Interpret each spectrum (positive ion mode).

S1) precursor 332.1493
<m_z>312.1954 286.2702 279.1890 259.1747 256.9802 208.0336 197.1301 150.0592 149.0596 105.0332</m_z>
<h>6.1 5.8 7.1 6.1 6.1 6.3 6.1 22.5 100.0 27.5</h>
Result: [M+NH4]+ of C18H18O5, probably Diethylene glycol dibenzoate, O=C(OCCOCCOC(=O)c1ccccc1)c1ccccc1. A better scan would help confirm this. Estimated probability 0.84. RT 51 s.
Candidates for C18H18O5 [M+NH4]+, with the chance of each: Diethylene glycol dibenzoate, O=C(OCCOCCOC(=O)c1ccccc1)c1ccccc1 (0.84); none of these (0.16)
Peak assignments: 105.0332 = C7H5O+ benzoyl; 149.0596 = C9H9O2+ (*CCOC(=O)c1ccccc1); 197.1301 = C15H17+ (C3H5NO5 lost)

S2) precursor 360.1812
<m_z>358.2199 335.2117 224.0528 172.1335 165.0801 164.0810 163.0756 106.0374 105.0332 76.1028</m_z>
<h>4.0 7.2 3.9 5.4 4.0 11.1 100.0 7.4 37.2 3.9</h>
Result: Likely Di(propylene glycol) dibenzoate, CC(COCC(C)OC(=O)c1ccccc1)OC(=O)c1ccccc1 or a close isomer (C20H22O5, [M+NH4]+). Estimated probability 0.80. RT 52 s.
Candidates for C20H22O5 [M+NH4]+, with the chance of each: Di(propylene glycol) dibenzoate, CC(COCC(C)OC(=O)c1ccccc1)OC(=O)c1ccccc1 (0.30); 2-(2-benzoyloxypropoxy)propyl benzoate, CC(COC(=O)c1ccccc1)OCC(C)OC(=O)c1ccccc1 (0.14); 2-(1-benzoyloxypropan-2-yloxy)propyl benzoate, CC(COC(=O)c1ccccc1)OC(C)COC(=O)c1ccccc1 (0.06); 3-(3-benzoyloxypropoxy)propyl benzoate, O=C(OCCCOCCCOC(=O)c1ccccc1)c1ccccc1 (0.04); none of these (0.46)
Peak assignments: 105.0332 = C7H5O+; 163.0756 = C10H11O2+ (C10H15NO3 lost); 172.1335 = C9H18NO2+ (C11H8O3 lost)

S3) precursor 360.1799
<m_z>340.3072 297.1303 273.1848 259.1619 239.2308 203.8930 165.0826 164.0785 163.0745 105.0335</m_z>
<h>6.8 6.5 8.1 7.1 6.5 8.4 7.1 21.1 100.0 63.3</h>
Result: Ion formula probably C20H26NO5+. A better scan would help confirm this. Estimated probability 0.82. RT 113 s.
Peak assignments: 105.0335 = C7H5O+; 163.0745 = C10H11O2+ (C10H15NO3 lost); 273.1848 = C18H25O2+ (C2HNO3 lost)

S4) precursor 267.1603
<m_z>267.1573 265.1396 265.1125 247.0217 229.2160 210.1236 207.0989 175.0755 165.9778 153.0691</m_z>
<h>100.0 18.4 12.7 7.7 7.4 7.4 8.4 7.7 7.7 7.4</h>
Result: Ion formula probably C15H23O4+. A better scan would help confirm this. RT 145 s.

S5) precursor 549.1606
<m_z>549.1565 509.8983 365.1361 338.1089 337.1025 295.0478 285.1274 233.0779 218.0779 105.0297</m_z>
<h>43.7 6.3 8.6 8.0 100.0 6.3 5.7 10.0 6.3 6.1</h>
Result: Tentatively COc1cc(C(=O)OCC2OC(Oc3cc(OC)c(OC)c(OC)c3)C(O)C(O)C2O)cc(OC)c1O or a related isomer (C24H30O13, [M+Na]+). This ion alone may not settle the call. Estimated probability 0.51. RT 193 s.
Peak assignments: 105.0297 = C5H6NaO+; 337.1025 = C18H18NaO5+; 549.1565 = C24H30NaO13+ (precursor)

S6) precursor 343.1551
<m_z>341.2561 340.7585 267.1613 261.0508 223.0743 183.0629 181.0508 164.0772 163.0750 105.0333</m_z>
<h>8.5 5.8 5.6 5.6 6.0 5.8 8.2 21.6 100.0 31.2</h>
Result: [M+H]+ of C20H22O5; best candidate, uncertain: Di(propylene glycol) dibenzoate, CC(COCC(C)OC(=O)c1ccccc1)OC(=O)c1ccccc1. Estimated probability 0.52. RT 195 s.
Candidates for C20H22O5 [M+H]+, with the chance of each: Di(propylene glycol) dibenzoate, CC(COCC(C)OC(=O)c1ccccc1)OC(=O)c1ccccc1 (0.52); 2-(2-benzoyloxypropoxy)propyl benzoate, CC(COC(=O)c1ccccc1)OCC(C)OC(=O)c1ccccc1 (0.08); 3-(3-benzoyloxypropoxy)propyl benzoate, O=C(OCCCOCCCOC(=O)c1ccccc1)c1ccccc1 (0.06); none of these (0.34)
Peak assignments: 105.0333 = C7H5O+; 163.0750 = C10H11O2+ (C10H12O3 lost); 183.0629 = C9H11O4+ (C11H12O lost); 223.0743 = C15H11O2+ (C5H12O3 lost)

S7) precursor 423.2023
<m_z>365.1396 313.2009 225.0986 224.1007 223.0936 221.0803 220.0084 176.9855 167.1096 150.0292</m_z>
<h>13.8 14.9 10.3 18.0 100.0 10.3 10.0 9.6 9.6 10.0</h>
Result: Ion formula probably C20H32NaO8+. A better scan would help confirm this. Estimated probability 0.65. RT 205 s.
Peak assignments: 221.0803 = C12H13O4+; 313.2009 = C17H29O5+ (C3H3NaO3 lost)

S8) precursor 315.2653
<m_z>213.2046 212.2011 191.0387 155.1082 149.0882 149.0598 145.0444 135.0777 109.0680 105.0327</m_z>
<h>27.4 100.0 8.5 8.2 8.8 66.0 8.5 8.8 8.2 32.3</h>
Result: The ion is C17H35N2O3+. A better scan would help confirm this. Estimated probability 0.94. RT 232 s.
Candidates for C17H34N2O3 [M+H]+, with the chance of each: 2-[3-(decanoylamino)propyl-dimethylazaniumyl]acetate, CCCCCCCCCC(=O)NCCC[N+](C)(C)CC(=O)[O-] (0.43); none of these (0.57)
Peak assignments: 105.0327 = C7H5O+; 149.0598 = C9H9O2+ (C8H26N2O lost); 212.2011 = C13H26NO+ (C4H9NO2 lost)

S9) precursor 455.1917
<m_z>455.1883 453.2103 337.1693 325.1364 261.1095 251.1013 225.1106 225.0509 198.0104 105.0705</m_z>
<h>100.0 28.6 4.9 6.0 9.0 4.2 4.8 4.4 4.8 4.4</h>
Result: Ion formula probably C20H32NaO10+. This ion alone may not settle the call. RT 240 s.

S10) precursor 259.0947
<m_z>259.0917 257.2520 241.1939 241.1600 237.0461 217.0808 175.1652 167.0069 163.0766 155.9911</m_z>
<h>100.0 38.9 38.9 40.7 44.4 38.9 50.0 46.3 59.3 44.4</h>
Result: Ion formula probably C13H16NaO4+. This ion alone may not settle the call. Much of the strong signal is not assigned to this ion. RT 247 s.

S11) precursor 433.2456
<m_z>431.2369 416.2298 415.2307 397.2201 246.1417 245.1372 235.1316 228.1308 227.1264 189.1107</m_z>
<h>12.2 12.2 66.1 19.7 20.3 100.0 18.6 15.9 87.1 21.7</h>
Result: Ion formula probably C21H37O9+. RT 253 s.
Peak assignments: 189.1107 = C9H17O4+; 227.1264 = C12H19O4+; 235.1316 = C14H19O3+ (C7H18O6 lost); 245.1372 = C12H21O5+ (C9H16O4 lost); 397.2201 = C21H33O7+ (2 H2O lost); 415.2307 = C21H35O8+ (H2O lost)

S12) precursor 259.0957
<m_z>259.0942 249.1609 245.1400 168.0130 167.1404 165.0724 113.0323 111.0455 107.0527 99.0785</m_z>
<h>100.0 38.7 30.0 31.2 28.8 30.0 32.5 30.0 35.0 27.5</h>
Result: Ion formula probably C13H16NaO4+. This ion alone may not settle the call. Much of the strong signal is not assigned to this ion. RT 254 s.

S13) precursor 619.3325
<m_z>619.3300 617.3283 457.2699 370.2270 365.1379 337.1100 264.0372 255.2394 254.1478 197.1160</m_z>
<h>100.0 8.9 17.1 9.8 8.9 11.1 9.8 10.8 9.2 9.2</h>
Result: Ion formula probably C28H52NaO13+. This ion alone may not settle the call. Estimated probability 0.61. RT 265 s.
Peak assignments: 457.2699 = C22H42NaO8+ (C6H10O5 lost)

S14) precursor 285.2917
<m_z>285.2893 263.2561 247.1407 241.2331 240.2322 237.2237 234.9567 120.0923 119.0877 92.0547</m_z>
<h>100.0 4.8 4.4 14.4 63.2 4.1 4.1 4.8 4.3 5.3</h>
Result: Ion formula probably C17H37N2O+. A better scan would help confirm this. Estimated probability 0.71. RT 272 s.
Candidates for C17H36N2O [M+H]+, with the chance of each: N-[2-(dimethylamino)ethyl]tridecanamide, CCCCCCCCCCCCC(=O)NCCN(C)C (0.09); N-[3-(Dimethylamino)propyl]dodecanamide, CCCCCCCCCCCC(=O)NCCCN(C)C (0.08); N-[3-(ethylamino)propyl]dodecanamide, CCCCCCCCCCCC(=O)NCCCNCC (0.04); none of these (0.79)
Peak assignments: 240.2322 = C15H30NO+ (C2H7N lost); 285.2893 = C17H37N2O+ (precursor)

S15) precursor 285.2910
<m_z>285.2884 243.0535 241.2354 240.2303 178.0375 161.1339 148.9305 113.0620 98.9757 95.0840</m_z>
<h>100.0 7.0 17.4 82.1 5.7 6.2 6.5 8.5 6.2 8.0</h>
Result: Likely formula C17H36N2O ([M+H]+, ion C17H37N2O+). Estimated probability 0.79. RT 273 s.
Peak assignments: 95.0840 = C7H11+ (C10H26N2O lost); 240.2303 = C15H30NO+ (C2H7N lost); 285.2884 = C17H37N2O+ (precursor)

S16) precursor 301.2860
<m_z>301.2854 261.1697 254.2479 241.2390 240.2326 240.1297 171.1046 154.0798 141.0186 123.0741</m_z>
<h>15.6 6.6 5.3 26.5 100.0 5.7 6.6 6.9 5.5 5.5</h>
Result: Likely formula C17H36N2O2 ([M+H]+, ion C17H37N2O2+). A better scan would help confirm this. Estimated probability 0.88. RT 273 s.
Candidates for C17H36N2O2 [M+H]+, with the chance of each: lauramidopropyl dimethylamine oxide, CCCCCCCCCCCC(=O)NCCC[N+](C)(C)[O-] (0.40); none of these (0.60)
Peak assignments: 240.2326 = C15H30NO+ (C2H7NO lost); 254.2479 = C16H32NO+ (CH5NO lost); 301.2854 = C17H37N2O2+ (precursor)

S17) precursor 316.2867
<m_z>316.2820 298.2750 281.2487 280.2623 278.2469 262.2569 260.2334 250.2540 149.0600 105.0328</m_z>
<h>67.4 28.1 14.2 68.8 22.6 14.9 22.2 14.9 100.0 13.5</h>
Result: Ion formula probably C18H38NO3+. RT 279 s.

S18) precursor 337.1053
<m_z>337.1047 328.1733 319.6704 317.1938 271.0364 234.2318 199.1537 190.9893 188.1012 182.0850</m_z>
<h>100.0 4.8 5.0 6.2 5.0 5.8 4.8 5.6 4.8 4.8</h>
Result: Ion formula probably C18H18NaO5+. This ion alone may not settle the call. RT 285 s.

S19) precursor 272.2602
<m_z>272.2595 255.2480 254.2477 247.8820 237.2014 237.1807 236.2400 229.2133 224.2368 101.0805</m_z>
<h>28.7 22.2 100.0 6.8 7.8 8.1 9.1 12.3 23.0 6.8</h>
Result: Ion formula probably C16H34NO2+. Estimated probability 0.82. RT 287 s.
Peak assignments: 224.2368 = C15H30N+ (CH4O2 lost); 229.2133 = C14H29O2+ (C2H5N lost); 254.2477 = C16H32NO+ (H2O lost); 272.2595 = C16H34NO2+ (precursor)

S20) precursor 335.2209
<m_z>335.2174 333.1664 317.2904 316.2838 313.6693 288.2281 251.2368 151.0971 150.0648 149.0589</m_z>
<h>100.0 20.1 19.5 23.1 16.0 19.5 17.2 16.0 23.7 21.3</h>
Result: Ion formula probably C20H31O4+. A better scan would help confirm this. Much of the strong signal is not assigned to this ion. RT 288 s.

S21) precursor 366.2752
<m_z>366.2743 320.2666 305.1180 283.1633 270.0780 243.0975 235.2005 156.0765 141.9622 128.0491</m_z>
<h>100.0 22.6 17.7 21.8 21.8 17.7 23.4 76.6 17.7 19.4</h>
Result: Tentatively C14:0 N-Acyl Histidine, CCCCCCCCCCCCCC(=O)NC(Cc1cnc[nH]1)C(=O)O or a related isomer (C20H35N3O3, [M+H]+). RT 293 s.

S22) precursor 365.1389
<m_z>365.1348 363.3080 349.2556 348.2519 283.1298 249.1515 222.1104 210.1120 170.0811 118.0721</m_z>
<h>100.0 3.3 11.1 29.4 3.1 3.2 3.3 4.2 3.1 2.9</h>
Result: The ion is C20H22NaO5+. This ion alone may not settle the call. RT 295 s.

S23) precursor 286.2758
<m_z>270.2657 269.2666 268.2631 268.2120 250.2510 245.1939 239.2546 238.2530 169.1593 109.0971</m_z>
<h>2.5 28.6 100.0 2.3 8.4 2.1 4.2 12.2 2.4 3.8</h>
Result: Ion formula probably C17H36NO2+. A better scan would help confirm this. Estimated probability 0.89. RT 304 s.
Peak assignments: 238.2530 = C16H32N+ (CH4O2 lost); 250.2510 = C17H32N+ (2 H2O lost); 268.2631 = C17H34NO+ (H2O lost)

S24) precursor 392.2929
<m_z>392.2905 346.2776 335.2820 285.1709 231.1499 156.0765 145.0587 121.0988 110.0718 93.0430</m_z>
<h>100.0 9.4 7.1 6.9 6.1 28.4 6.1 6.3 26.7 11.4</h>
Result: Ion formula probably C22H38N3O3+. Estimated probability 0.58. RT 306 s.
Peak assignments: 93.0430 = C5H5N2+; 121.0988 = C9H13+; 145.0587 = C5H9N2O3+; 156.0765 = C6H10N3O2+; 231.1499 = C14H19N2O+ (C8H19NO2 lost); 392.2905 = C22H38N3O3+ (precursor)

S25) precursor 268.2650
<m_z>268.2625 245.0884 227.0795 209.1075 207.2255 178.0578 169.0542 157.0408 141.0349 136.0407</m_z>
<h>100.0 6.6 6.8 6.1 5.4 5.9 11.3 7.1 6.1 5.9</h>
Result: Ion formula probably C17H34NO+. A better scan would help confirm this. RT 310 s.

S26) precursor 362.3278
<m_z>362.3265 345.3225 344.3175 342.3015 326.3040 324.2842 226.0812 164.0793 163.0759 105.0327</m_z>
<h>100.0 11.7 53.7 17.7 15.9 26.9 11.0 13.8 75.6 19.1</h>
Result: Ion formula probably C20H44NO4+. A better scan would help confirm this. RT 314 s.

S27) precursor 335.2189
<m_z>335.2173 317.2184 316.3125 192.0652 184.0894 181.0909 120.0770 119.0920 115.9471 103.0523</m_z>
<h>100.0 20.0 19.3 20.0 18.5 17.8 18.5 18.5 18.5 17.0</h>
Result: Ion formula probably C20H31O4+. A better scan would help confirm this. Much of the strong signal is not assigned to this ion. RT 318 s.

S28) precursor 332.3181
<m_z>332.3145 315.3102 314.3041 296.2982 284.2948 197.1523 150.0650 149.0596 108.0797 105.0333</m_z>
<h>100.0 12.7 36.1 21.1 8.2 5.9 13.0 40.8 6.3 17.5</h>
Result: Ion formula probably C19H42NO3+. A better scan would help confirm this. RT 319 s.

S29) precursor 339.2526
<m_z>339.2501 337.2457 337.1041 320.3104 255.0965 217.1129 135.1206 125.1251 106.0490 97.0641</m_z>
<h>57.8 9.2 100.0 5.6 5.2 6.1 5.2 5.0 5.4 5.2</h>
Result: Ion formula probably C18H36NaO4+. A better scan would help confirm this. Much of the strong signal is not assigned to this ion. RT 333 s.

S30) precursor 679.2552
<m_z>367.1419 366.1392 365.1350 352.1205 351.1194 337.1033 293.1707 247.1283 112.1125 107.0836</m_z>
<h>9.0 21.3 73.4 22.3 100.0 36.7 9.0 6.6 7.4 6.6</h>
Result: Ion formula probably C38H40NaO10+. This ion alone may not settle the call. Estimated probability 0.73. RT 342 s.
Peak assignments: 247.1283 = C13H20NaO3+

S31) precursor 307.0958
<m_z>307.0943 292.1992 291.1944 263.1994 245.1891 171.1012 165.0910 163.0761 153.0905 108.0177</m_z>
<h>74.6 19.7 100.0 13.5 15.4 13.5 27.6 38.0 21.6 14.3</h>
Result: Ion formula probably C17H16NaO4+. This ion alone may not settle the call. RT 346 s.

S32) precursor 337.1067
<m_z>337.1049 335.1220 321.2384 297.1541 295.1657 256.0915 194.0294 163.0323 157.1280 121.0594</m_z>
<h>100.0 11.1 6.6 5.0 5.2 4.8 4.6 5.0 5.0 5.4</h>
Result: Ion formula probably C18H18NaO5+. This ion alone may not settle the call. RT 371 s.

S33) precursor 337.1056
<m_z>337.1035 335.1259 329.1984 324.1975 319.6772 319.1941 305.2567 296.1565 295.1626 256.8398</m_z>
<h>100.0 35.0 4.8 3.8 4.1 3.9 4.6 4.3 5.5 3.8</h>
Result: Ion formula probably C18H18NaO5+. This ion alone may not settle the call. RT 372 s.

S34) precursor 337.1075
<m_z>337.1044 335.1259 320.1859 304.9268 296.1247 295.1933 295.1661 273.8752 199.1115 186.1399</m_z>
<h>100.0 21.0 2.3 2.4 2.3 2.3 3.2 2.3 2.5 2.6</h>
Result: The ion is C18H18NaO5+. This ion alone may not settle the call. RT 373 s.

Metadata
Organism: Homo sapiens
Mass spectrometer: maXis
Material: skin swab
Data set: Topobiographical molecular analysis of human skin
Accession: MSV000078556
